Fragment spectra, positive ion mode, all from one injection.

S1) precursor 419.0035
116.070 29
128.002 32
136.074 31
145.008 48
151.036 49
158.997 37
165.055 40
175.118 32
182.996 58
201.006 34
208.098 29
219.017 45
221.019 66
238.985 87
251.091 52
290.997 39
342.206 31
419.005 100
[M+Na]+ of C12H19Cl3O8; probably Sucralose, OCC1OC(OC2(CCl)OC(CCl)C(O)C2O)C(O)C(O)C1Cl or a near isomer. A better scan would help confirm this. Elutes at 173 s.
Fragment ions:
m/z 419.005 C12H19Cl3NaO8+ (precursor)
m/z 290.997 C9H14Cl3O4+
m/z 165.055 C9H9O3+
m/z 151.036 C6H8NaO3+
Possible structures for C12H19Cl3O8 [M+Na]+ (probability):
Sucralose, OCC1OC(OC2(CCl)OC(CCl)C(O)C2O)C(O)C(O)C1Cl 28%
OCC1(OC2OC(CCl)C(Cl)C(O)C2O)OC(CCl)C(O)C1O 6%
OC1C(CCl)OC(OC2(CCl)OC(CCl)C(O)C2O)C(O)C1O 4%
none of these 62%

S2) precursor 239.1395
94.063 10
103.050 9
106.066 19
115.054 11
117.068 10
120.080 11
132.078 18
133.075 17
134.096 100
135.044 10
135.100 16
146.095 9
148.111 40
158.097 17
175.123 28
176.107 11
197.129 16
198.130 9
Best ion formula, uncertain: C12H19N2O3+. A better scan would help confirm this. Elutes at 167 s.
Fragment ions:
m/z 197.129 C10H17N2O2+ loss of C2H2O
m/z 176.107 C11H14NO+ loss of CH5NO2
m/z 175.123 C11H15N2+ loss of CH2O2 + H2O
m/z 158.097 C11H12N+ loss of CH7NO3
m/z 148.111 C10H14N+ loss of C2H5NO3
m/z 146.095 C10H12N+ loss of C2H7NO3
m/z 135.044 C8H7O2+
m/z 134.096 C9H12N+
m/z 133.075 C8H9N2+
m/z 120.080 C8H10N+
m/z 117.068 C4H9N2O2+
m/z 115.054 C9H7+
m/z 106.066 C7H8N+
m/z 103.050 C3H7N2O2+

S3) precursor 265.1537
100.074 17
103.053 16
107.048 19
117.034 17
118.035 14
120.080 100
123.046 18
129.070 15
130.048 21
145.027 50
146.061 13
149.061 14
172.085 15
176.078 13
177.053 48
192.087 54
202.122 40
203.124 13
Ion C14H21N2O3+, likely [M+H]+ of C14H20N2O3; structure open. A better scan would help confirm this. Elutes at 136 s.
Fragment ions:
m/z 202.122 C13H16NO+ loss of CH5NO2
m/z 177.053 C10H9O3+ loss of C4H12N2
m/z 149.061 C9H9O2+
m/z 146.061 C9H8NO+
m/z 145.027 C9H5O2+
m/z 130.048 C5H8NO3+
m/z 129.070 C10H9+
m/z 123.046 C7H7O2+
m/z 120.080 C8H10N+
m/z 117.034 C8H5O+
m/z 107.048 C7H7O+
m/z 103.053 C8H7+

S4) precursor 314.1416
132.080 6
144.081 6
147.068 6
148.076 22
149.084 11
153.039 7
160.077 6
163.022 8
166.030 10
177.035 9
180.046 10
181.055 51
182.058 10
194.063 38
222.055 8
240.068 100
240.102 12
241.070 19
Ion C15H24NO4S+, likely [M+H]+ of C15H23NO4S; structure open. Elutes at 191 s.
Fragment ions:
m/z 240.068 C11H14NO3S+ loss of C4H10O
m/z 194.063 C10H12NOS+
m/z 180.046 C9H10NOS+
m/z 163.022 C9H7OS+
m/z 148.076 C9H10NO+
m/z 144.081 C10H10N+
m/z 132.080 C9H10N+

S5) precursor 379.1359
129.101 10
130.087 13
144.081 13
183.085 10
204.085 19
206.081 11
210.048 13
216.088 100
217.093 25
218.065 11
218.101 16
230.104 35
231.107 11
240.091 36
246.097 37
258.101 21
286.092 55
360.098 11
Ion C15H19N6O6+, likely [M+H]+ of C15H18N6O6; structure open. A better scan would help confirm this. Elutes at 149 s.
Fragment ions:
m/z 286.092 C13H12N5O3+ loss of C2H7NO3
m/z 258.101 C12H12N5O2+
m/z 240.091 C5H14N5O6+
m/z 206.081 C11H12NO3+
m/z 144.081 C10H10N+
m/z 130.087 C6H12NO2+
m/z 129.101 C6H13N2O+
Possible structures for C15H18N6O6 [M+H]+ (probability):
COC(=O)NC(C(=O)O)C(O)Cc1c(C)nc2n(C)c3nc[nH]c3c(=O)n12 (in silico) 16%
none of these 84%

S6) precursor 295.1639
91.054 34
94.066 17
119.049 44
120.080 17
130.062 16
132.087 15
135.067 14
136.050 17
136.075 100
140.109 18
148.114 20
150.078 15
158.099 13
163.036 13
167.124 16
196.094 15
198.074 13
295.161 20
[M+H]+ of C15H22N2O4; a weak lead is H-Tyr-Leu-OH, CC(C)CC(NC(=O)C(N)Cc1ccc(O)cc1)C(=O)O or something close to it. Likely class: Carboxylic acids and derivatives. A better scan would help confirm this. Elutes at 133 s.
Fragment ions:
m/z 198.074 C9H12NO4+ loss of C6H11N
m/z 150.078 C5H12NO4+
m/z 136.075 C8H10NO+
m/z 135.067 C5H11O4+
m/z 120.080 C8H10N+
m/z 119.049 C8H7O+
m/z 94.066 C6H8N+
m/z 91.054 C7H7+

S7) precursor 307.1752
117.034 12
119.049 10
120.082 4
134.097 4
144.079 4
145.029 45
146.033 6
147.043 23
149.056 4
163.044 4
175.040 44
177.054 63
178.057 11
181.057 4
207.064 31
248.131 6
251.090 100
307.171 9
Composition C15H23N4O3+; not identified further. Likely class: Cinnamic acids and derivatives. Elutes at 188 s.
Fragment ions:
m/z 248.131 C14H18NO3+ loss of CH5N3
m/z 177.054 C10H9O3+
m/z 175.040 C10H7O3+
m/z 147.043 C9H7O2+
m/z 145.029 C9H5O2+
m/z 144.079 C10H10N+
m/z 119.049 C8H7O+
m/z 117.034 C8H5O+

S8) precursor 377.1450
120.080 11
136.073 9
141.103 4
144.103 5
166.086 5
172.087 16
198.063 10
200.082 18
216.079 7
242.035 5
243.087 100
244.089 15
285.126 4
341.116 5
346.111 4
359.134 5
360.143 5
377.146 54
[M+H]+ of C17H20N4O6; best candidate, uncertain: Riboflavin, Cc1cc2nc3c(=O)[nH]c(=O)nc-3n(CC(O)C(O)C(O)CO)c2cc1C. Likely class: Pteridines and derivatives. Elutes at 191 s.
Fragment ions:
m/z 377.146 C17H21N4O6+ (precursor)
m/z 359.134 C17H19N4O5+ loss of H2O
m/z 285.126 C16H17N2O3+ loss of CH4N2O3
m/z 200.082 C11H10N3O+
m/z 172.087 C10H10N3+
m/z 166.086 C9H12NO2+
m/z 144.103 C7H14NO2+
m/z 141.103 C7H13N2O+
m/z 120.080 C8H10N+
Possible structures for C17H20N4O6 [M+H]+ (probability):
Riboflavin, Cc1cc2nc3c(=O)[nH]c(=O)nc-3n(CC(O)C(O)C(O)CO)c2cc1C 67%
Cc1cc2nc(-c3nnco3)c(=O)n(CC(O)C(O)C(O)CO)c2cc1C 9%
Cc1cc2nc3[nH]c(=O)n(CC(O)C(O)C(O)CO)c(=O)c3nc2cc1C 6%
Cc1cccc2c1nc1c(=O)n(C)c(=O)nc-1n2CC(O)C(O)C(O)CO 5%
none of these 13%

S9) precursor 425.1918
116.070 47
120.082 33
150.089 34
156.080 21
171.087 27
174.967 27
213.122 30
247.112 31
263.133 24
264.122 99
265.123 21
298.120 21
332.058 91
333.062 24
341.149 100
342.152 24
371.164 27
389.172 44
Ion C20H29N2O8+, likely [M+H]+ of C20H28N2O8; structure open. Likely class: Carboxylic acids and derivatives. A better scan would help confirm this. Elutes at 179 s.
Fragment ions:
m/z 389.172 C20H25N2O6+ loss of 2 H2O
m/z 371.164 C20H23N2O5+ loss of 3 H2O
m/z 341.149 C19H21N2O4+ loss of CH8O4
m/z 264.122 C14H18NO4+
m/z 247.112 C18H15O+
m/z 213.122 C10H17N2O3+
m/z 156.080 C11H10N+
m/z 120.082 C8H10N+
m/z 116.070 C5H10NO2+
Possible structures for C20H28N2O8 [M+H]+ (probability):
O=C(CNC(Cc1ccccc1)C(=O)N1CCCC1C(=O)O)C(O)C(O)C(O)CO (in silico) 16%
O=C(O)C1CCCN1C(=O)C(Cc1ccccc1)NCC1(O)OC(CO)C(O)C1O (in silico) 3%
none of these 81%

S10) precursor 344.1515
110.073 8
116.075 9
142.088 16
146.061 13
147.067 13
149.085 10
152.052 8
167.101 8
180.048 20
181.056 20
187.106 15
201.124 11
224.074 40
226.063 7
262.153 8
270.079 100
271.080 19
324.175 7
Best ion formula, uncertain: C19H22NO5+. A better scan would help confirm this. Elutes at 164 s.
Fragment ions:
m/z 270.079 C15H12NO4+ loss of C4H10O
m/z 146.061 C9H8NO+
m/z 142.088 C7H12NO2+

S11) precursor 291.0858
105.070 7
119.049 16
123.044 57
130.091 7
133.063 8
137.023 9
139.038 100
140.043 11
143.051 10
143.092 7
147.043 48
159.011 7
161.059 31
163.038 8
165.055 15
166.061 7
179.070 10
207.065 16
Likely epicatechin, Oc1cc(O)c2c(c1)OC(c1ccc(O)c(O)c1)C(O)C2 (C15H14O6, [M+H]+). Likely class: Flavonoids. Elutes at 188 s.
Fragment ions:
m/z 207.065 C11H11O4+ loss of C4H4O2
m/z 179.070 C10H11O3+
m/z 165.055 C9H9O3+
m/z 163.038 C9H7O3+
m/z 161.059 C10H9O2+
m/z 147.043 C9H7O2+
m/z 143.051 C10H7O+
m/z 139.038 C7H7O3+
m/z 137.023 C7H5O3+
m/z 123.044 C7H7O2+
m/z 119.049 C8H7O+
m/z 105.070 C8H9+
Possible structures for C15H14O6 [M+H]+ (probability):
epicatechin, Oc1cc(O)c2c(c1)OC(c1ccc(O)c(O)c1)C(O)C2 79%
none of these 21%

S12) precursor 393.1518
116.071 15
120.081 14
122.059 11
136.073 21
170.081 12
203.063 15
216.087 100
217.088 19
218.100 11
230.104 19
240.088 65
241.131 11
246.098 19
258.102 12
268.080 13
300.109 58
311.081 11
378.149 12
Best ion formula, uncertain: C16H21N6O6+. A better scan would help confirm this. Elutes at 190 s.
Fragment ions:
m/z 311.081 C15H11N4O4+ loss of CH10N2O2
m/z 300.109 C14H14N5O3+ loss of C2H7NO3
m/z 170.081 C8H12NO3+
m/z 122.059 C7H8NO+
m/z 120.081 C8H10N+
m/z 116.071 C5H10NO2+
Possible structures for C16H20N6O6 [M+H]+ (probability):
COC(=O)NC(C(=O)OC)C(O)Cc1c(C)nc2n(C)c3nc[nH]c3c(=O)n12 25%
none of these 75%

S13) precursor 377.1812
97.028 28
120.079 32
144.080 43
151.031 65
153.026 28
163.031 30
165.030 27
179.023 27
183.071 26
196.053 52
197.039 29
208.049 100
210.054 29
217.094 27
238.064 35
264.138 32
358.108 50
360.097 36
Best ion formula, uncertain: C18H25N4O5+. A better scan would help confirm this. Elutes at 142 s.
Fragment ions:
m/z 217.094 C7H13N4O4+
m/z 165.030 C7H5N2O3+
m/z 144.080 C10H10N+
m/z 120.079 C8H10N+
m/z 97.028 C5H5O2+
Possible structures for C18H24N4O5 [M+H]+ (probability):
CC(NC(=O)C(Cc1c[nH]c2ccccc12)NC(=O)C(N)C(C)O)C(=O)O 22%
none of these 78%

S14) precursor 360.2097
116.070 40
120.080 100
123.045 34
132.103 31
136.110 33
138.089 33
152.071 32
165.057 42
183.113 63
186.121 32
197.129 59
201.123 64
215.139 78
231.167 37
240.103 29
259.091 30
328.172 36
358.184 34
Best ion formula, uncertain: C16H30N3O6+. A better scan would help confirm this. Elutes at 153 s.
Fragment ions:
m/z 259.091 C10H15N2O6+
m/z 215.139 C10H19N2O3+
m/z 201.123 C9H17N2O3+
m/z 197.129 C10H17N2O2+
m/z 186.121 C8H16N3O2+
m/z 183.113 C9H15N2O2+
m/z 152.071 C8H10NO2+
m/z 138.089 C3H12N3O3+
m/z 136.110 C9H14N+
m/z 132.103 C6H14NO2+
m/z 123.045 C7H7O2+
m/z 120.080 C8H10N+
m/z 116.070 C5H10NO2+
Possible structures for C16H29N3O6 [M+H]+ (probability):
Leu-Glu-Val, CC(C)CC(N)C(=O)NC(CCC(=O)O)C(=O)NC(C(=O)O)C(C)C 10%
Val-Glu-Ile, CCC(C)C(NC(=O)C(CCC(=O)O)NC(=O)C(N)C(C)C)C(=O)O 6%
Glu-Val-Leu, CC(C)CC(NC(=O)C(NC(=O)C(N)CCC(=O)O)C(C)C)C(=O)O 5%
Ile-Glu-Val, CCC(C)C(N)C(=O)NC(CCC(=O)O)C(=O)NC(C(=O)O)C(C)C 5%
none of these 74%

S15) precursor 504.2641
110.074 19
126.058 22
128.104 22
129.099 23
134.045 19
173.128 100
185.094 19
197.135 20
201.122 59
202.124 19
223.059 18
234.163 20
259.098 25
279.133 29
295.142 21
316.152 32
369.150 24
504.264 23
Best ion formula, uncertain: C21H38N5O9+. A better scan would help confirm this. Elutes at 161 s.
Fragment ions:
m/z 504.264 C21H38N5O9+ (precursor)
m/z 201.122 C9H17N2O3+
m/z 173.128 C8H17N2O2+

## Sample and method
Organisms in the study include: Homo sapiens, Rattus norvegicus
Instrument: maXis
Preparation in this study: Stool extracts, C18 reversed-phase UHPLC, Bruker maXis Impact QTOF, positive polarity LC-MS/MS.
Material: stool
Method: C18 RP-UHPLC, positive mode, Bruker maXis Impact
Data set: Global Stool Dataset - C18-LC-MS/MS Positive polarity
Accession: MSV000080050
